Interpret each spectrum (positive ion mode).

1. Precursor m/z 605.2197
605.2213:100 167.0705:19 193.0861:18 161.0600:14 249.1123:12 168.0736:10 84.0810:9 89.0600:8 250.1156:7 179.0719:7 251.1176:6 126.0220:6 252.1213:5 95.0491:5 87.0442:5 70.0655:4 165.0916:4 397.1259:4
Low-mass fragments fit 89.0600 C4H9O2+, 87.0442 C4H7O2+, 84.0810 C5H10N+, 70.0655 C4H8N+. Commonly read as 89.0600 (polyethylene glycol unit), 84.0810 (lysine or pipecolate immonium), 70.0655 (proline immonium), though other structures fit. Eluted at 2.0 min.

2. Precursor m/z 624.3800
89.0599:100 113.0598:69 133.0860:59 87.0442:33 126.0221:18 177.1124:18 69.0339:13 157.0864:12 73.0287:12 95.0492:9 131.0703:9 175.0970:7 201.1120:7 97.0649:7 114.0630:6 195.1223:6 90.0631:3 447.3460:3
Low-mass fragments fit 157.0864 C8H13O3+, 89.0599 C4H9O2+, 87.0442 C4H7O2+, 73.0287 C3H5O2+, 69.0339 C4H5O+. Commonly read as 89.0599 (polyethylene glycol unit), though other structures fit. Eluted at 1.9 min.

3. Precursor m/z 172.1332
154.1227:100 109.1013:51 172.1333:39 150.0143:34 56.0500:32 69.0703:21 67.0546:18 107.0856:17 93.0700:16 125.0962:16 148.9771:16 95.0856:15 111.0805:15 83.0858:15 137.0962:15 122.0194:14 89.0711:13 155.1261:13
Likely formula C9H17NO2 ([M+H]+, ion C9H18NO2+). Eluted at 2.0 min.
Annotated peaks: 56.0500: C3H6N+; 67.0546: C5H7+; 69.0703: C5H9+; 83.0858: C6H11+; 93.0700: C7H9+; 95.0856: C7H11+; 107.0856: C8H11+; 109.1013: C8H13+; 111.0805: C7H11O+; 125.0962: C8H13O+; 137.0962: C9H13O+; 154.1227: C9H16NO+; 172.1333: C9H18NO2+ precursor

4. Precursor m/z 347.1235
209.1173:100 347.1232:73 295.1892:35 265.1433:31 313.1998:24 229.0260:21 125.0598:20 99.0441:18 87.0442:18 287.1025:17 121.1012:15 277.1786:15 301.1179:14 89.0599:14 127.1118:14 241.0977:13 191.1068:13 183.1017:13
Likely formula C17H18N2O6 ([M+H]+, ion C17H19N2O6+). This scan alone may not settle the call. Eluted at 2.1 min.
Annotated peaks: 87.0442: C4H7O2+; 89.0599: C4H9O2+; 99.0441: C5H7O2+; 121.1012: C9H13+; 125.0598: C7H9O2+; 183.1017: C10H15O3+; 191.1068: C12H15O2+; 241.0977: C14H13N2O2+; 287.1025: C15H15N2O4+; 301.1179: C16H17N2O4+; 347.1232: C17H19N2O6+ precursor

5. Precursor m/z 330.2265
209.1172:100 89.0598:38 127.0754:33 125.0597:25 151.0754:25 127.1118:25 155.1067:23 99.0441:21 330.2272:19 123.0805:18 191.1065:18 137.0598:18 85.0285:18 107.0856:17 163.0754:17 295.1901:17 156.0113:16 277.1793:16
Best ion formula, uncertain: C17H32NO5+. This scan alone may not settle the call. Eluted at 2.1 min.
Annotated peaks: 85.0285: C4H5O2+; 99.0441: C5H7O2+; 107.0856: C8H11+; 123.0805: C8H11O+; 125.0597: C7H9O2+; 127.0754: C7H11O2+; 127.1118: C8H15O+; 137.0598: C8H9O2+; 151.0754: C9H11O2+; 155.1067: C9H15O2+; 163.0754: C10H11O2+; 277.1793: C17H25O3+; 295.1901: C17H27O4+; 330.2272: C17H32NO5+ precursor

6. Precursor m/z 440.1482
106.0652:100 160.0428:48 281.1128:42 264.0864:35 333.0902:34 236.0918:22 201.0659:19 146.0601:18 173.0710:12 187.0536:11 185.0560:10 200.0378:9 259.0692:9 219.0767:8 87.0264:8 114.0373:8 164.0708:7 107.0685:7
Likely formula C19H25N3O7S ([M+H]+, ion C19H26N3O7S+). Eluted at 2.1 min.
Annotated peaks: 87.0264: C4H7S+; 106.0652: C7H8N+; 114.0373: C5H8NS+; 146.0601: C9H8NO+; 160.0428: C6H10NO2S+; 164.0708: C9H10NO2+; 173.0710: C10H9N2O+; 185.0560: C7H9N2O4+; 200.0378: C8H10NO3S+; 201.0659: C11H9N2O2+; 219.0767: C11H11N2O3+; 236.0918: C12H14NO4+; 264.0864: C13H14NO5+; 281.1128: C13H17N2O5+; 333.0902: C16H17N2O4S+

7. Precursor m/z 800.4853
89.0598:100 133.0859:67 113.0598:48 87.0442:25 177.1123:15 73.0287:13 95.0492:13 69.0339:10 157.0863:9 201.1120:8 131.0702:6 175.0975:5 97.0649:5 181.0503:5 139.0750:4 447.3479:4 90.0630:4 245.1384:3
Low-mass fragments fit 157.0863 C8H13O3+, 89.0598 C4H9O2+, 87.0442 C4H7O2+, 73.0287 C3H5O2+, 69.0339 C4H5O+. Commonly read as 89.0598 (polyethylene glycol unit), though other structures fit. Eluted at 2.1 min.

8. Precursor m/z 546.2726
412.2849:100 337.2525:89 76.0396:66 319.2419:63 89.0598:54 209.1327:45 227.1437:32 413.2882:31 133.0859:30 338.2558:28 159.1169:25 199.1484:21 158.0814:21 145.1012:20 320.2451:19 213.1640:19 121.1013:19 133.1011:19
Tentatively CC(CCC(=O)NCC(=O)O)C1CCC2C3C(O)CC4CC(OS(=O)(=O)O)CCC4(C)C3CC(O)C12C or a related isomer (C26H43NO9S, [M+H]+). Eluted at 2.1 min.
Annotated peaks: 76.0396: C2H6NO2+; 89.0598: C4H9O2+; 121.1013: C9H13+; 133.0859: C6H13O3+; 133.1011: C10H13+; 145.1012: C11H13+; 158.0814: C7H12NO3+; 159.1169: C12H15+; 199.1484: C15H19+; 209.1327: C16H17+; 213.1640: C16H21+; 227.1437: C16H19O+; 319.2419: C24H31+; 337.2525: C24H33O+; 412.2849: C23H40O6+•
Chance of each structure for C26H43NO9S [M+H]+: CC(CCC(=O)NCC(=O)O)C1CCC2C3C(O)CC4CC(OS(=O)(=O)O)CCC4(C)C3CC(O)C12C, p=0.10; CC(CCC(=O)NCC(=O)O)C1CCC2C3C(OS(=O)(=O)O)CC4CC(O)CCC4(C)C3CC(O)C12C, p=0.06; none of these, p=0.84

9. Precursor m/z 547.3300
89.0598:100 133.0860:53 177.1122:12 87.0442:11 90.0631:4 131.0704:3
[M+H]+ of C24H50O13, probably dodecaethylene glycol, OCCOCCOCCOCCOCCOCCOCCOCCOCCOCCOCCOCCO. Class: Organooxygen compounds. Eluted at 2.1 min.
Annotated peaks: 87.0442: C4H7O2+; 89.0598: C4H9O2+; 133.0860: C6H13O3+; 177.1122: C8H17O4+
Chance of each structure for C24H50O13 [M+H]+: dodecaethylene glycol, OCCOCCOCCOCCOCCOCCOCCOCCOCCOCCOCCOCCO, p=0.84; none of these, p=0.16

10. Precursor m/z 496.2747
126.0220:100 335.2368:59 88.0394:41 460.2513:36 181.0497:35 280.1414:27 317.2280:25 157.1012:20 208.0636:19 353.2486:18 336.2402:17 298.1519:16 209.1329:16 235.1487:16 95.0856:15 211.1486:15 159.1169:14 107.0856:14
Likely CC(CCC(=O)NCCS(=O)(=O)O)C1CCC2C3C(O)CC4CC(=O)CCC4(C)C3CC(O)C12C or a close isomer (C26H43NO7S, [M+H-H2O]+). Class: Steroids and steroid derivatives. Eluted at 2.1 min.
Annotated peaks: 88.0394: C3H6NO2+; 95.0856: C7H11+; 107.0856: C8H11+; 126.0220: C2H8NO3S+; 157.1012: C12H13+; 159.1169: C12H15+; 181.0497: C9H9O4+; 208.0636: C7H14NO4S+; 209.1329: C16H17+; 211.1486: C16H19+; 235.1487: C18H19+; 335.2368: C24H31O+; 353.2486: C24H33O2+; 460.2513: C26H38NO4S+
Chance of each structure: CC(CCC(=O)NCCS(=O)(=O)O)C1CCC2C3C(O)CC4CC(=O)CCC4(C)C3CC(O)C12C as [M+H-H2O]+, p=0.19; CC(CCC(=O)NCCS(=O)(=O)O)C1CCC2C3CCC4CC(=O)CCC4(C)C3=CC(O)C12C as [M+H]+ (in silico), p=0.11; none of these, p=0.70

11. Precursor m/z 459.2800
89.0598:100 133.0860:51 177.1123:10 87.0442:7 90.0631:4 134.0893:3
[M+H]+ of C20H42O11, probably decaethylene glycol, OCCOCCOCCOCCOCCOCCOCCOCCOCCOCCO. Eluted at 2.0 min.
Annotated peaks: 87.0442: C4H7O2+; 89.0598: C4H9O2+; 133.0860: C6H13O3+; 177.1123: C8H17O4+
Chance of each structure for C20H42O11 [M+H]+: decaethylene glycol, OCCOCCOCCOCCOCCOCCOCCOCCOCCOCCO, p=0.78; none of these, p=0.22

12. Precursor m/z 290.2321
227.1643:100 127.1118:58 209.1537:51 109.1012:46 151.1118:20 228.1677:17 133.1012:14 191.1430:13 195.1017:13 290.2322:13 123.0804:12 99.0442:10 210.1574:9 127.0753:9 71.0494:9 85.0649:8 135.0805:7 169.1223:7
Likely formula C15H28O4 ([M+NH4]+, ion C15H32NO4+). Eluted at 2.2 min.
Annotated peaks: 71.0494: C4H7O+; 85.0649: C5H9O+; 99.0442: C5H7O2+; 109.1012: C8H13+; 123.0804: C8H11O+; 127.0753: C7H11O2+; 127.1118: C8H15O+; 133.1012: C10H13+; 135.0805: C9H11O+; 151.1118: C10H15O+; 191.1430: C13H19O+; 209.1537: C13H21O2+; 227.1643: C13H23O3+; 290.2322: C15H32NO4+ precursor

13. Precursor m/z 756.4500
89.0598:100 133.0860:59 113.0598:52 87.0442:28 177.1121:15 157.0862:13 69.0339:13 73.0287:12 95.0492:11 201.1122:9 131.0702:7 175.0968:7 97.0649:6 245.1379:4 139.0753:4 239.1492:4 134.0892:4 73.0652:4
Tentative formulas, best first: C39H66NO13+ (score 0.09, explains 95%). Low-mass fragments fit 89.0598 C4H9O2+, 87.0442 C4H7O2+, 73.0287 C3H5O2+, 69.0339 C4H5O+. Commonly read as 89.0598 (polyethylene glycol unit), though other structures fit. Eluted at 2.1 min.

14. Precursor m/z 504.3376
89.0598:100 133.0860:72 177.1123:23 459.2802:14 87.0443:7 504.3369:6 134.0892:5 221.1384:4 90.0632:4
Tentatively CCOCCOCCOCCOCCOCCOCCOCCOCCOCCOCCO (C22H46O11, [M+NH4]+). Class: Organooxygen compounds. Eluted at 2.0 min.
Annotated peaks: 87.0443: C4H7O2+; 89.0598: C4H9O2+; 133.0860: C6H13O3+; 177.1123: C8H17O4+; 221.1384: C10H21O5+; 459.2802: C20H43O11+; 504.3369: C22H50NO11+ precursor
Chance of each structure for C22H46O11 [M+NH4]+: CCOCCOCCOCCOCCOCCOCCOCCOCCOCCOCCO, p=0.64; OCCOCCOCCOCCOCCCCOCCOCCOCCOCCOCCO, p=0.03; none of these, p=0.33

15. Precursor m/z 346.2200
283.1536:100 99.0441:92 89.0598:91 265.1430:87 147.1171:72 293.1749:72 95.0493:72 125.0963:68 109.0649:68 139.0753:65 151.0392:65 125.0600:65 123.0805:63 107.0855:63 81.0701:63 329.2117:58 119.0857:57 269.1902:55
Best ion formula, uncertain: C17H32NO6+. This scan alone may not settle the call. Eluted at 2.0 min.
Annotated peaks: 81.0701: C6H9+; 89.0598: C4H9O2+; 95.0493: C6H7O+; 99.0441: C5H7O2+; 107.0855: C8H11+; 109.0649: C7H9O+; 119.0857: C9H11+; 123.0805: C8H11O+; 125.0600: C7H9O2+; 125.0963: C8H13O+; 139.0753: C8H11O2+; 147.1171: C11H15+; 151.0392: C8H7O3+; 265.1430: C15H21O4+; 283.1536: C15H23O5+; 293.1749: C17H25O4+

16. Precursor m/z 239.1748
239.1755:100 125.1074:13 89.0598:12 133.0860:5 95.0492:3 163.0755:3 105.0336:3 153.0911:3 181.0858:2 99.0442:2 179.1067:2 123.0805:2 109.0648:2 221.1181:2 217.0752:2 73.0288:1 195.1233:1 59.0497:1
Ion formula C13H23N2O2+; adduct and structure open. This scan alone may not settle the call. Eluted at 2.1 min.
Annotated peaks: 59.0497: C3H7O+; 73.0288: C3H5O2+; 95.0492: C6H7O+; 99.0442: C5H7O2+; 105.0336: C7H5O+; 109.0648: C7H9O+; 123.0805: C8H11O+; 125.1074: C7H13N2+; 153.0911: C9H13O2+; 179.1067: C11H15O2+; 239.1755: C13H23N2O2+ precursor

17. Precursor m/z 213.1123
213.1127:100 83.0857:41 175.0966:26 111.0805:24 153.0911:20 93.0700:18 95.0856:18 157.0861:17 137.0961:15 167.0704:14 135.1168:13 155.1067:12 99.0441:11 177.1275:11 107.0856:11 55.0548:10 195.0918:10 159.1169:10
Best ion formula, uncertain: C11H17O4+. Eluted at 2.0 min.
Annotated peaks: 55.0548: C4H7+; 83.0857: C6H11+; 93.0700: C7H9+; 95.0856: C7H11+; 99.0441: C5H7O2+; 107.0856: C8H11+; 111.0805: C7H11O+; 135.1168: C10H15+; 137.0961: C9H13O+; 153.0911: C9H13O2+; 155.1067: C9H15O2+; 157.0861: C8H13O3+; 167.0704: C9H11O3+; 175.0966: C8H15O4+; 213.1127: C11H17O4+ precursor

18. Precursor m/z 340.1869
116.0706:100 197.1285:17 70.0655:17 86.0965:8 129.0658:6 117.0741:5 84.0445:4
Tentatively CCC(C)C(NC(=O)C1CCC(=O)N1)C(=O)N1CCCC1C(=O)O or a related isomer (C16H25N3O5, [M+H]+). Eluted at 2.0 min.
Annotated peaks: 70.0655: C4H8N+; 84.0445: C4H6NO+; 86.0965: C5H12N+; 116.0706: C5H10NO2+; 129.0658: C5H9N2O2+; 197.1285: C10H17N2O2+
Chance of each structure for C16H25N3O5 [M+H]+: CCC(C)C(NC(=O)C1CCC(=O)N1)C(=O)N1CCCC1C(=O)O, p=0.60; CC(C)CC(NC(=O)C1CCC(=O)N1)C(=O)N1CCCC1C(=O)O, p=0.11; none of these, p=0.29

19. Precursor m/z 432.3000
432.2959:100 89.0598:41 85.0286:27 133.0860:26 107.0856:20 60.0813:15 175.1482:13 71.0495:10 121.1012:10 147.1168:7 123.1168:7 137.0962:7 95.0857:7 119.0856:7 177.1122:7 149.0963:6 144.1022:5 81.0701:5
Low-mass fragments fit 147.1168 C11H15+, 123.1168 C9H15+, 121.1012 C9H13+, 119.0856 C9H11+, 107.0856 C8H11+, 95.0857 C7H11+, 89.0598 C4H9O2+, 85.0286 C4H5O2+, 81.0701 C6H9+, 71.0495 C4H7O+, 60.0813 C3H10N+. Commonly read as 89.0598 (polyethylene glycol unit), 85.0286 (the acylcarnitine marker), though other structures fit. Eluted at 2.0 min.

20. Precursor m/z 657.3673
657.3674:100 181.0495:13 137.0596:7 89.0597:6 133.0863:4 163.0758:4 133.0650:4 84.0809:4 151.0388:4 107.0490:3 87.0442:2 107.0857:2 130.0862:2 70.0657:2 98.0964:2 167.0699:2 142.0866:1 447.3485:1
Low-mass fragments fit 133.0863 C6H13O3+, 107.0857 C8H11+, 98.0964 C6H12N+, 89.0597 C4H9O2+, 87.0442 C4H7O2+, 84.0809 C5H10N+, 70.0657 C4H8N+. Commonly read as 133.0863 (polyethylene glycol unit), 89.0597 (polyethylene glycol unit), 84.0809 (lysine or pipecolate immonium), though other structures fit. Eluted at 2.2 min.

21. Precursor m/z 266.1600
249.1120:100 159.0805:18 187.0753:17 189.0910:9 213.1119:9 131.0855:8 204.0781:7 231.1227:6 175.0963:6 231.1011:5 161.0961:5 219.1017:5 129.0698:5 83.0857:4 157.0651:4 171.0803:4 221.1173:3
Ion formula C11H24NO6+; adduct and structure open. Much of the strong signal is not assigned to this ion. Eluted at 2.0 min.

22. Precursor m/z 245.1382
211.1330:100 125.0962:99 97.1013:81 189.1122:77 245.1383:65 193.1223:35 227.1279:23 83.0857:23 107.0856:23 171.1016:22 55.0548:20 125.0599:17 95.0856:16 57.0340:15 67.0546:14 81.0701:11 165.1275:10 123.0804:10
Ion formula C12H21O5+; adduct and structure open. Eluted at 2.2 min.
Annotated peaks: 55.0548: C4H7+; 57.0340: C3H5O+; 67.0546: C5H7+; 81.0701: C6H9+; 83.0857: C6H11+; 95.0856: C7H11+; 97.1013: C7H13+; 107.0856: C8H11+; 123.0804: C8H11O+; 125.0599: C7H9O2+; 125.0962: C8H13O+; 165.1275: C11H17O+; 171.1016: C9H15O3+; 189.1122: C9H17O4+; 227.1279: C12H19O4+; 245.1383: C12H21O5+ precursor

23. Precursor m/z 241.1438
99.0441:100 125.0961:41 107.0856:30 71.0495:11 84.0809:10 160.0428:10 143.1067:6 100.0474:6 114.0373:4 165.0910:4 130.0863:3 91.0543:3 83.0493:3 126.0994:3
Low-mass fragments fit 107.0856 C8H11+, 84.0809 C5H10N+, 71.0495 C4H7O+. Eluted at 2.1 min.

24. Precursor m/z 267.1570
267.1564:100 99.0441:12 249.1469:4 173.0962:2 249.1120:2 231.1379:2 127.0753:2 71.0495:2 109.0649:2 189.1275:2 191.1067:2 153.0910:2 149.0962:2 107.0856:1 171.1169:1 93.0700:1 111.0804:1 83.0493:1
Tentative formulas, best first: C13H24NaO4+ (score 0.24, explains 86%). Precursor loses H2O to 249.1469. Low-mass fragments fit 71.0495 C4H7O+. Eluted at 2.2 min.

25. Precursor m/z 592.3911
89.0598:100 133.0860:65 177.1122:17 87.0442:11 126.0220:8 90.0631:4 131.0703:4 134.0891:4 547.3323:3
Likely formula C26H54O13 ([M+NH4]+, ion C26H58NO13+). Eluted at 2.1 min.
Annotated peaks: 87.0442: C4H7O2+; 89.0598: C4H9O2+; 133.0860: C6H13O3+; 177.1122: C8H17O4+
Chance of each structure for C26H54O13 [M+NH4]+: CCOCCOCCOCCOCCOCCOCCOCCOCCOCCOCCOCCOCCO, p=0.43; OCCOCCOCCOCCOCCOCCCCOCCOCCOCCOCCOCCOCCO, p=0.05; none of these, p=0.52

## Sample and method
Sample origin: Homo sapiens
Acquired on: Q Exactive
This injection: material: feces; extract: ethanol-water (9:1); time: day 1; method: C18 reverse phase, positive ESI, Q Exactive
